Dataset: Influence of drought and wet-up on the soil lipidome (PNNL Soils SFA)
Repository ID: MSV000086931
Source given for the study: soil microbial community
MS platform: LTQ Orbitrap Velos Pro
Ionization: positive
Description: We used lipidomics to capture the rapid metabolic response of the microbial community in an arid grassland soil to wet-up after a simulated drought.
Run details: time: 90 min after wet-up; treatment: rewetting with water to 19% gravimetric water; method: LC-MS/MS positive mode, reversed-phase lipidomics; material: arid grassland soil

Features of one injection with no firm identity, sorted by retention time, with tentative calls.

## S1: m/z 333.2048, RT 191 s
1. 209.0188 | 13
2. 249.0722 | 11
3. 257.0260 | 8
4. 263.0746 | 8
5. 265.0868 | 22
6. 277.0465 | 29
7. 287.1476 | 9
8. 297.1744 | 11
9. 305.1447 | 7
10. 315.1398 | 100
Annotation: The ion is C20H29O4+. This scan alone may not settle the call. Much of the strong signal is not assigned to this ion.

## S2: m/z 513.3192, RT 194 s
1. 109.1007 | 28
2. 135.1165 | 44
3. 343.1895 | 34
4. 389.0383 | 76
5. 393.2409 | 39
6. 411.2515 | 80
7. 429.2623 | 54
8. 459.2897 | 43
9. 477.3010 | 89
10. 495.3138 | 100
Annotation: C31H45O6+; most likely C31H44O6 as [M+H]+. No structure assigned. Estimated probability 0.92.
Fragment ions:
  459.2897 C31H39O3+ (loss of 3 H2O)
  429.2623 C26H37O5+ (loss of C5H8O)
  411.2515 C26H35O4+
  393.2409 C26H33O3+
  343.1895 C21H27O4+
  135.1165 C10H15+
  109.1007 C8H13+

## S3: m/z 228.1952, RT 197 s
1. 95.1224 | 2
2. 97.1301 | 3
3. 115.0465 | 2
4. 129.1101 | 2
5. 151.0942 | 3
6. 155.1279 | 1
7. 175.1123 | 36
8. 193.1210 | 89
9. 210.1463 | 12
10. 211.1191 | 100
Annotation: Tentative composition C13H26NO2+. This scan alone may not settle the call. Much of the strong signal is not assigned to this ion.

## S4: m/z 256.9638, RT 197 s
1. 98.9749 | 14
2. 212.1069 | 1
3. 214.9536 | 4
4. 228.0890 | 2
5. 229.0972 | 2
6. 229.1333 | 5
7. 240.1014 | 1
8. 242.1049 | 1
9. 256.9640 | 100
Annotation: Reads as inorganic or metal-containing ion. This scan alone may not settle the call. Estimated probability 0.78.

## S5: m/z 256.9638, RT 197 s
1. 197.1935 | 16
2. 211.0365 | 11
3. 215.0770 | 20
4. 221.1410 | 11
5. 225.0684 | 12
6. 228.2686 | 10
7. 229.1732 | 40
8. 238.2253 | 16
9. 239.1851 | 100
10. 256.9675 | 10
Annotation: Reads as inorganic or metal-containing ion. This scan alone may not settle the call. Estimated probability 0.78.

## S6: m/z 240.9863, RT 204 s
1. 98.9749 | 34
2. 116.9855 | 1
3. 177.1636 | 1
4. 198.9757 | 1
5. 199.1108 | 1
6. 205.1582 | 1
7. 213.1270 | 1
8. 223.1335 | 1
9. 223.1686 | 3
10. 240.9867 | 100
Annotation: Reads as inorganic or metal-containing ion. Estimated probability 0.80.

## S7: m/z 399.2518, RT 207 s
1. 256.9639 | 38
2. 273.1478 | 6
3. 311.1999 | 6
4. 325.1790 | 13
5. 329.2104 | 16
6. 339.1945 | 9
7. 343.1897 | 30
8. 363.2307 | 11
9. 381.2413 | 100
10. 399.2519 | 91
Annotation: C25H35O4+; most likely C25H34O4 as [M+H]+. No structure assigned. Estimated probability 0.75.
Fragment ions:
  399.2519 C25H35O4+ precursor
  381.2413 C25H33O3+ (loss of H2O)
  363.2307 C25H31O2+ (loss of 2 H2O)
  343.1897 C21H27O4+ (loss of C4H8)
  339.1945 C22H27O3+ (loss of C3H8O)
  329.2104 C21H29O3+ (loss of C4H6O)
  325.1790 C21H25O3+ (loss of C4H10O)
  311.1999 C21H27O2+ (loss of C4H8O2)
  273.1478 C17H21O3+
Possible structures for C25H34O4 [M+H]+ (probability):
  C=C(C)C1CC23C(=O)C(C(=O)C(C)C)=C(O)C(CC=C(C)C)(CC2C1(C)C)C3=O, p=0.14
  CC(C)=CCC1(CC=C(C)C)C(=O)C(C(=O)C(C)C)=C(O)C2=C1OC(C)(C)C=C2, p=0.05
  other, p=0.81

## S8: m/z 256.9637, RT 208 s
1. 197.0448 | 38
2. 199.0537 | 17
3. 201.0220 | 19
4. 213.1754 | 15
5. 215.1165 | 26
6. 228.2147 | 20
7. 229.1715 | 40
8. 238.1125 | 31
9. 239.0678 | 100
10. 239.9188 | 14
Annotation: Reads as inorganic or metal-containing ion. This scan alone may not settle the call. Estimated probability 0.78.

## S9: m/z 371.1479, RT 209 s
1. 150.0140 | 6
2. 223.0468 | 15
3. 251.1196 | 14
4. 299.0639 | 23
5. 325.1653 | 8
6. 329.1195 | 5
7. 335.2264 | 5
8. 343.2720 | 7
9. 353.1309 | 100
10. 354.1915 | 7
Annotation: The ion is C21H23O6+. This scan alone may not settle the call. Much of the strong signal is not assigned to this ion.

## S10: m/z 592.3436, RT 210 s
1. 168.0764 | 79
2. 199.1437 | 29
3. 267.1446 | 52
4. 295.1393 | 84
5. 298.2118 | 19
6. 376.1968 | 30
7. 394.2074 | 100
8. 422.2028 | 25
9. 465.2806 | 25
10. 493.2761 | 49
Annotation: Tentative composition C28H46N7O7+. Estimated probability 0.68.
Fragment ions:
  493.2761 C23H37N6O6+ (loss of C5H9NO)
  465.2806 C22H37N6O5+
  422.2028 C19H28N5O6+
  394.2074 C18H28N5O5+
  376.1968 C18H26N5O4+
  298.2118 C15H28N3O3+
  295.1393 C13H19N4O4+
  267.1446 C12H19N4O3+
  199.1437 C10H19N2O2+
  168.0764 C7H10N3O2+
Possible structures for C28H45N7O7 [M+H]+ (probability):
  CC(C)C1NC(=O)C(Cc2cnc[nH]2)NC(=O)COC(=O)C(C(C)C)NC(=O)C(C(C)C)NC(=O)C(C(C)C)NC1=O (in silico), p=0.10
  other, p=0.90

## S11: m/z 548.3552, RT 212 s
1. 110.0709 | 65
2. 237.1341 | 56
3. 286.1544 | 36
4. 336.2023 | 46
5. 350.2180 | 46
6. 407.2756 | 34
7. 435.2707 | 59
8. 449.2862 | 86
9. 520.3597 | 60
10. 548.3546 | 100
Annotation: C27H46N7O5+; most likely C27H45N7O5 as [M+H]+. No structure assigned. Estimated probability 0.80.
Fragment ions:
  548.3546 C27H46N7O5+ precursor
  520.3597 C26H46N7O4+ (loss of CO)
  449.2862 C22H37N6O4+ (loss of C5H9NO)
  435.2707 C21H35N6O4+
  407.2756 C20H35N6O3+
  350.2180 C17H28N5O3+
  336.2023 C16H26N5O3+
  286.1544 C16H20N3O2+
  237.1341 C11H17N4O2+
  110.0709 C5H8N3+

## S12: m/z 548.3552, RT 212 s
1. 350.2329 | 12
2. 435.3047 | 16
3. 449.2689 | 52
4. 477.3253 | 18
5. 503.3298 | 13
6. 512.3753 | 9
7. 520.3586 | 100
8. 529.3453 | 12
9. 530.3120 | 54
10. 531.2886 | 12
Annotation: Tentative composition C27H46N7O5+. This scan alone may not settle the call.

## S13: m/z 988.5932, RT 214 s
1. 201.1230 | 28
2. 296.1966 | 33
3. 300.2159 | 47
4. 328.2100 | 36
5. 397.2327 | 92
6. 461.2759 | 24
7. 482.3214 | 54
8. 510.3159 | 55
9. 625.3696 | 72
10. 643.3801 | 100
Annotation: Not annotated.

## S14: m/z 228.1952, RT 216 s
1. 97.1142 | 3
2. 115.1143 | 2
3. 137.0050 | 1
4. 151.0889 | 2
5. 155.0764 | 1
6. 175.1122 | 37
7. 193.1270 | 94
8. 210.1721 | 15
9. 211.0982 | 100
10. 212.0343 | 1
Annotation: The ion is C13H26NO2+. This scan alone may not settle the call. Much of the strong signal is not assigned to this ion.

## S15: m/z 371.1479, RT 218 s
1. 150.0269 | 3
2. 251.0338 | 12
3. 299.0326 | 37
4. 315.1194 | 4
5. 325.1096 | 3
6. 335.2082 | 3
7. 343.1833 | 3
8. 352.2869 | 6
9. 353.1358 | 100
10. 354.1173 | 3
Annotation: C21H23O6+; most likely C21H22O6 as [M+H]+. No structure assigned. This scan alone may not settle the call. Estimated probability 0.92.
Fragment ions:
  353.1358 C21H21O5+ (loss of H2O)
